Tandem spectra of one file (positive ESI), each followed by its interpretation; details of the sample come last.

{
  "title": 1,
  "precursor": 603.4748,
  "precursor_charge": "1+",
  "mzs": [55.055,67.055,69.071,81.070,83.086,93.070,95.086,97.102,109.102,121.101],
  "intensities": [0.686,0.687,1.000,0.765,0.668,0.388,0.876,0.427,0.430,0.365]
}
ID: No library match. Tentative formulas, best first: C34H68O6P+ (79% of fragment height). Fragments with one fitting formula: 121.101 C9H13+, 109.102 C8H13+, 97.102 C7H13+, 95.086 C7H11+, 93.070 C7H9+, 83.086 C6H11+, 81.070 C6H9+, 69.071 C5H9+, 67.055 C5H7+. Retention time: 1398 s.

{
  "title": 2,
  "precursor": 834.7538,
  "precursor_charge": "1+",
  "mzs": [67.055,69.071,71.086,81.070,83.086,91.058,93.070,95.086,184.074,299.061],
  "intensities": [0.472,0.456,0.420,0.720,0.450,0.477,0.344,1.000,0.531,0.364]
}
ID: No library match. Formula: undetermined. Fragments with one fitting formula: 95.086 C7H11+, 93.070 C7H9+, 83.086 C6H11+, 81.070 C6H9+, 71.086 C5H11+, 69.071 C5H9+, 67.055 C5H7+. Retention time: 1420 s.

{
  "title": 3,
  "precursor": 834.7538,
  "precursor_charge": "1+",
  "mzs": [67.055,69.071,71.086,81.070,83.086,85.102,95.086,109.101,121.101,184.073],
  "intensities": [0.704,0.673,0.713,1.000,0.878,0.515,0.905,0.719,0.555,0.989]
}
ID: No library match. Formula: undetermined. Fragments with one fitting formula: 121.101 C9H13+, 109.101 C8H13+, 95.086 C7H11+, 85.102 C6H13+, 83.086 C6H11+, 81.070 C6H9+, 71.086 C5H11+, 69.071 C5H9+. Retention time: 1407 s.

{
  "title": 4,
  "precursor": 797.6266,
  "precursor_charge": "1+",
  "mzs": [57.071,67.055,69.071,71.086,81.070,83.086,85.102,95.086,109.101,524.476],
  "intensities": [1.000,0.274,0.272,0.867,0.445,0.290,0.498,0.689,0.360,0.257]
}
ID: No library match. Formula: undetermined. Fragments with one fitting formula: 109.101 C8H13+, 95.086 C7H11+, 85.102 C6H13+, 83.086 C6H11+, 81.070 C6H9+, 71.086 C5H11+, 69.071 C5H9+, 67.055 C5H7+. Retention time: 1397 s.

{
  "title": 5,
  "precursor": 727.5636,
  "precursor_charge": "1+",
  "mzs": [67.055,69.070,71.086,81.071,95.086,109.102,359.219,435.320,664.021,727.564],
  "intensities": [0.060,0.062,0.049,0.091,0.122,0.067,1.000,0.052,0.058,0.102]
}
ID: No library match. Formula: undetermined. Fragments with one fitting formula: 109.102 C8H13+, 95.086 C7H11+, 81.071 C6H9+, 69.070 C5H9+. Retention time: 1370 s.

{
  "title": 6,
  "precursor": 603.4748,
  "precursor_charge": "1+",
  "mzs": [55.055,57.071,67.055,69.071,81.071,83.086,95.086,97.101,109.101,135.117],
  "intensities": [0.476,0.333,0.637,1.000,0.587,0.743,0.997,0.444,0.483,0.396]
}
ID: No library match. Tentative formulas, best first: C34H68O6P+ (48% of fragment height). If right, neutral C34H67O6P, [M+H]+. Assuming C34H68O6P+: peaks explained: 135.117 C10H15+, 109.101 C8H13+, 97.101 C7H13+, 95.086 C7H11+, 83.086 C6H11+, 81.071 C6H9+, 69.071 C5H9+, 67.055 C5H7+, 57.071 C4H9+, 55.055 C4H7+. Retention time: 1381 s.

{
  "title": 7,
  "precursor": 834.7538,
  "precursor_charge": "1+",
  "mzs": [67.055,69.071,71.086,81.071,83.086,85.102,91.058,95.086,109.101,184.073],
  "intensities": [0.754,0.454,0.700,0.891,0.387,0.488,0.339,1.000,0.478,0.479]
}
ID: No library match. Formula: undetermined. Fragments with one fitting formula: 109.101 C8H13+, 95.086 C7H11+, 85.102 C6H13+, 83.086 C6H11+, 81.071 C6H9+, 71.086 C5H11+, 69.071 C5H9+, 67.055 C5H7+. Retention time: 1394 s.

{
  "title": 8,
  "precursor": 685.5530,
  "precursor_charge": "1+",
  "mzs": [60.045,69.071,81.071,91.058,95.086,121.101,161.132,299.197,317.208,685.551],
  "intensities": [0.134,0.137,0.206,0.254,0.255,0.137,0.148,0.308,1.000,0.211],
  "annotation": ["","C5H9+","C6H9+","","C7H11+","C9H13+","C12H17+","","","precursor"]
}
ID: Best ion formula, uncertain: C45H74NaO3+. (p = 0.80). Retention time: 1411 s.

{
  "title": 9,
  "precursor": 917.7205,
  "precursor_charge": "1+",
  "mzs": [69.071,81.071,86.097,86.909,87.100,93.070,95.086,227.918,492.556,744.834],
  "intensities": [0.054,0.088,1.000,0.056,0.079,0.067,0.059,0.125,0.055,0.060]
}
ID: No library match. Formula: undetermined. Fragments with one fitting formula: 95.086 C7H11+, 93.070 C7H9+, 86.097 C5H12N+, 81.071 C6H9+. Often a marker: 86.097 (leucine or isoleucine immonium); isomers are possible. Retention time: 1393 s.

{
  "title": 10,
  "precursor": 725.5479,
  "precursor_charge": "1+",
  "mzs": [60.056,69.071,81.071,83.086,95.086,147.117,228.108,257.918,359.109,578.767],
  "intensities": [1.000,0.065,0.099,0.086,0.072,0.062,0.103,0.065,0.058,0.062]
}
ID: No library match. Formula: undetermined. Fragments with one fitting formula: 83.086 C6H11+, 81.071 C6H9+. Retention time: 1421 s.

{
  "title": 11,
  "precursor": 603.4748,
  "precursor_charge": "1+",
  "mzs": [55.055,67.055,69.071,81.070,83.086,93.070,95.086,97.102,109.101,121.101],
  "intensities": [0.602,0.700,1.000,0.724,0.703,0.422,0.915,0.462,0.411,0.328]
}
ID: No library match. Formula: undetermined. Fragments with one fitting formula: 121.101 C9H13+, 109.101 C8H13+, 97.102 C7H13+, 95.086 C7H11+, 93.070 C7H9+, 83.086 C6H11+, 81.070 C6H9+, 69.071 C5H9+. Retention time: 1403 s.

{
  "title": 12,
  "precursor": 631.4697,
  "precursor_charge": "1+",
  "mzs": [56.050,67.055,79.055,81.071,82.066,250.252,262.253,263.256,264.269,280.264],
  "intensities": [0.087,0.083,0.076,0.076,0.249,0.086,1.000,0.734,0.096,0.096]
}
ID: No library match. Formula: undetermined. Fragments with one fitting formula: 82.066 C5H8N+, 81.071 C6H9+, 79.055 C6H7+. Retention time: 1407 s.

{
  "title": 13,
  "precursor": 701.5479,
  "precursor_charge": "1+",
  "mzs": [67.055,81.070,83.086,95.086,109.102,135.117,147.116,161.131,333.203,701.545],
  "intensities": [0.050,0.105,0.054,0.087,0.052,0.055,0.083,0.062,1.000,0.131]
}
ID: Best ion formula, uncertain: C45H74NaO4+. Retention time: 1369 s.

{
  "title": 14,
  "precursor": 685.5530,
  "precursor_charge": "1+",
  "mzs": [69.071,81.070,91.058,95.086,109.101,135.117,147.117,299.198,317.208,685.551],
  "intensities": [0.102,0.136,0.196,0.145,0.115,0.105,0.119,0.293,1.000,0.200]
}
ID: Best ion formula, uncertain: C45H74NaO3+. Retention time: 1416 s.

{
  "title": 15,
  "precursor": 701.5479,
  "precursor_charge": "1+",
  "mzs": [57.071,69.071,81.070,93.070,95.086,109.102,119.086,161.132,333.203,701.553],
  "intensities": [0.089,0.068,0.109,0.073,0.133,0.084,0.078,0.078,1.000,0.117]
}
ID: Best ion formula, uncertain: C45H74NaO4+. Retention time: 1361 s.

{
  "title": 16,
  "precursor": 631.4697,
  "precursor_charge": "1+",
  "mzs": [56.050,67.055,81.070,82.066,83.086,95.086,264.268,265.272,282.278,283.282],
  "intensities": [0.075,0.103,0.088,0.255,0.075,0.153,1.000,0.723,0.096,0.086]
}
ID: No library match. Formula: undetermined. Fragments with one fitting formula: 95.086 C7H11+, 83.086 C6H11+, 82.066 C5H8N+, 81.070 C6H9+, 67.055 C5H7+. Retention time: 1399 s.

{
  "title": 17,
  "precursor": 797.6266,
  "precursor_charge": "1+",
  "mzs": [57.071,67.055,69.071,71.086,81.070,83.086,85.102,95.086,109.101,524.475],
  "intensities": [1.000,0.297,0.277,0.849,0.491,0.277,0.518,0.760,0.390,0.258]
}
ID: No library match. Formula: undetermined. Fragments with one fitting formula: 109.101 C8H13+, 95.086 C7H11+, 85.102 C6H13+, 83.086 C6H11+, 81.070 C6H9+, 71.086 C5H11+, 69.071 C5H9+, 67.055 C5H7+. Retention time: 1401 s.

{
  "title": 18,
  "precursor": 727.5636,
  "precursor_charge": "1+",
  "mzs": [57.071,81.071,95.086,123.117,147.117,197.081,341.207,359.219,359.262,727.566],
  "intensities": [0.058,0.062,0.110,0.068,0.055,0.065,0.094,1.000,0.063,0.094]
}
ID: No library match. Formula: undetermined. Fragments with one fitting formula: 147.117 C11H15+, 123.117 C9H15+, 95.086 C7H11+. Retention time: 1365 s.

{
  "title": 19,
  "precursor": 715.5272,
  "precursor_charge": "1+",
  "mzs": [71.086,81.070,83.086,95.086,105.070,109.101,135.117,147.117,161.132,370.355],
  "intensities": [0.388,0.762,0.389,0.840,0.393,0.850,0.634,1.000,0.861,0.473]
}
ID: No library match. Formula: undetermined. Fragments with one fitting formula: 109.101 C8H13+, 105.070 C8H9+, 95.086 C7H11+, 83.086 C6H11+, 81.070 C6H9+, 71.086 C5H11+. Retention time: 1361 s.

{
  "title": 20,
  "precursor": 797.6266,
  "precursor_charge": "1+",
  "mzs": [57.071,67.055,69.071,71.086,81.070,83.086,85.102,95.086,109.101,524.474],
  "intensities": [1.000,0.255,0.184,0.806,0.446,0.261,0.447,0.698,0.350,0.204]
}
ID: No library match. Formula: undetermined. Fragments with one fitting formula: 109.101 C8H13+, 95.086 C7H11+, 85.102 C6H13+, 83.086 C6H11+, 81.070 C6H9+, 71.086 C5H11+, 69.071 C5H9+. Retention time: 1392 s.

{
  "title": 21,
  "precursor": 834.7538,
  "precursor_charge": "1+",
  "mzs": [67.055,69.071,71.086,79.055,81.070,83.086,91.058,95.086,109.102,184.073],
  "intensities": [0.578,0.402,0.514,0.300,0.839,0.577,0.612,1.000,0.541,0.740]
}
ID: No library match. Formula: undetermined. Fragments with one fitting formula: 109.102 C8H13+, 95.086 C7H11+, 83.086 C6H11+, 81.070 C6H9+, 79.055 C6H7+, 71.086 C5H11+, 67.055 C5H7+. Retention time: 1411 s.

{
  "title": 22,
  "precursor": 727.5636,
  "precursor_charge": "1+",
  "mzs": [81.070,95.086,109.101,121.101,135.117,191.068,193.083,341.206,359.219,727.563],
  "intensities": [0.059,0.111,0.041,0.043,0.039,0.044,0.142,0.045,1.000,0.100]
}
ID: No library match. Formula: undetermined. Fragments with one fitting formula: 95.086 C7H11+, 81.070 C6H9+. Retention time: 1361 s.

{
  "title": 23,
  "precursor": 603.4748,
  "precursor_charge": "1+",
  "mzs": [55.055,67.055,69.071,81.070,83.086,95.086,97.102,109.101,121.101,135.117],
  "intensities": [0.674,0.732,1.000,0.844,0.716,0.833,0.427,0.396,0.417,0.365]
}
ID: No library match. Formula: undetermined. Fragments with one fitting formula: 121.101 C9H13+, 109.101 C8H13+, 97.102 C7H13+, 95.086 C7H11+, 83.086 C6H11+, 81.070 C6H9+. Retention time: 1390 s.

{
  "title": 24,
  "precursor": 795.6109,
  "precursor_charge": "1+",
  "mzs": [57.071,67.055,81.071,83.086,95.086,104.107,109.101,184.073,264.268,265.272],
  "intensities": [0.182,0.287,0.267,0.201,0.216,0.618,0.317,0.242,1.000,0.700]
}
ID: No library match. Formula: undetermined. Fragments with one fitting formula: 109.101 C8H13+, 104.107 C5H14NO+, 95.086 C7H11+, 83.086 C6H11+, 81.071 C6H9+. Often a marker: 104.107 (choline); isomers are possible. Retention time: 1413 s.

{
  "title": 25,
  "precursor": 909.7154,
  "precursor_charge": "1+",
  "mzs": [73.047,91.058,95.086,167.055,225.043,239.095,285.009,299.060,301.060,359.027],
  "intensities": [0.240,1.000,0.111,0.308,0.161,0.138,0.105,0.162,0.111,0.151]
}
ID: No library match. Formula: undetermined. Fragments with one fitting formula: 95.086 C7H11+. Retention time: 1375 s.

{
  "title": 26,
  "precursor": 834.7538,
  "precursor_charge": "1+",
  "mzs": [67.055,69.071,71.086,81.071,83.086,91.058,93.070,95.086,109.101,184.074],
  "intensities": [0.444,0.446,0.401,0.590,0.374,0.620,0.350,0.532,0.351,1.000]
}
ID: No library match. Formula: undetermined. Fragments with one fitting formula: 109.101 C8H13+, 95.086 C7H11+, 93.070 C7H9+, 83.086 C6H11+, 81.071 C6H9+, 71.086 C5H11+, 67.055 C5H7+. Retention time: 1415 s.

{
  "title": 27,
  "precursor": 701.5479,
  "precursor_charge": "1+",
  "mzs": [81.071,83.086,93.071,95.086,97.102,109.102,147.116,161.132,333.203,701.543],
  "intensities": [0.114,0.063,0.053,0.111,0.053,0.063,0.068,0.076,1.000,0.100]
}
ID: Best ion formula, uncertain: C45H74NaO4+. Retention time: 1373 s.

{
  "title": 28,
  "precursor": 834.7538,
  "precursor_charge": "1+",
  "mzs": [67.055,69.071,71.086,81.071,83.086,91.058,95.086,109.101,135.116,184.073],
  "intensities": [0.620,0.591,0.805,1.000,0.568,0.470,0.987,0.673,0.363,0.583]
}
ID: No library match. Formula: undetermined. Fragments with one fitting formula: 109.101 C8H13+, 95.086 C7H11+, 83.086 C6H11+, 81.071 C6H9+, 69.071 C5H9+, 67.055 C5H7+. Retention time: 1403 s.

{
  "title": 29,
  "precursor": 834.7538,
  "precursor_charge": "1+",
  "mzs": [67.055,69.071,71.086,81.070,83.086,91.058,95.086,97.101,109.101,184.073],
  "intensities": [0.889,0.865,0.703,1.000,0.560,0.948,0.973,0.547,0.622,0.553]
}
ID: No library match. Formula: undetermined. Fragments with one fitting formula: 109.101 C8H13+, 97.101 C7H13+, 95.086 C7H11+, 83.086 C6H11+, 81.070 C6H9+, 71.086 C5H11+. Retention time: 1424 s.

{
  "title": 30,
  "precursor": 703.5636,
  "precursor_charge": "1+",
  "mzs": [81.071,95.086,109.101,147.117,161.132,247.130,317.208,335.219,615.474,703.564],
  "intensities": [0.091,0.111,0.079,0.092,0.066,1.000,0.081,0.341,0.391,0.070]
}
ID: Best ion formula, uncertain: C45H76NaO4+. Retention time: 1425 s.

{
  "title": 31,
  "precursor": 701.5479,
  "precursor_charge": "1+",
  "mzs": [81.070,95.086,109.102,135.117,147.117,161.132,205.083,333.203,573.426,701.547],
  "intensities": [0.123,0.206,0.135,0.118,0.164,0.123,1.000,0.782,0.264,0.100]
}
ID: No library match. Formula: undetermined. Fragments with one fitting formula: 109.102 C8H13+, 95.086 C7H11+, 81.070 C6H9+. Retention time: 1408 s.

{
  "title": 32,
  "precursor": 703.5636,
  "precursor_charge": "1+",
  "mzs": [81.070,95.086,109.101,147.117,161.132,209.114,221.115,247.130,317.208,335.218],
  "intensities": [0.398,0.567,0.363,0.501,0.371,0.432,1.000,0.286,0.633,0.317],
  "annotation": ["C6H9+","C7H11+","C8H13+","C11H15+","C12H17+","","","","",""]
}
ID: Best ion formula, uncertain: C45H76NaO4+. Another ion of the same compound would help confirm this. (p = 0.66). Retention time: 1416 s.

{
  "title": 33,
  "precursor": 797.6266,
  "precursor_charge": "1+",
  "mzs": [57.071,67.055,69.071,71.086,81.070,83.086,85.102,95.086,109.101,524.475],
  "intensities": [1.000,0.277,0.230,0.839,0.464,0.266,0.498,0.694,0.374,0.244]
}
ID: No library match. Formula: undetermined. Fragments with one fitting formula: 109.101 C8H13+, 95.086 C7H11+, 85.102 C6H13+, 83.086 C6H11+, 81.070 C6H9+, 71.086 C5H11+, 69.071 C5H9+, 67.055 C5H7+. Retention time: 1410 s.

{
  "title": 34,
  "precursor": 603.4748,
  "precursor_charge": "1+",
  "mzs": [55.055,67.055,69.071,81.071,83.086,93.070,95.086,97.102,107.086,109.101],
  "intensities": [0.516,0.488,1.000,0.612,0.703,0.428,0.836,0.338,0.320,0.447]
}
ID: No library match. Tentative formulas, best first: C34H68O6P+ (69% of fragment height). If right, neutral C34H67O6P, [M+H]+. Assuming C34H68O6P+: peaks explained: 109.101 C8H13+, 107.086 C8H11+, 97.102 C7H13+, 95.086 C7H11+, 93.070 C7H9+, 83.086 C6H11+, 81.071 C6H9+, 69.071 C5H9+, 67.055 C5H7+, 55.055 C4H7+. Retention time: 1385 s.

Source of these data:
Organism: Homo sapiens
Instrument: Q Exactive Plus
This injection: extract: MTBE/methanol; material: blood plasma; clinical group: lean, no diabetes
Project: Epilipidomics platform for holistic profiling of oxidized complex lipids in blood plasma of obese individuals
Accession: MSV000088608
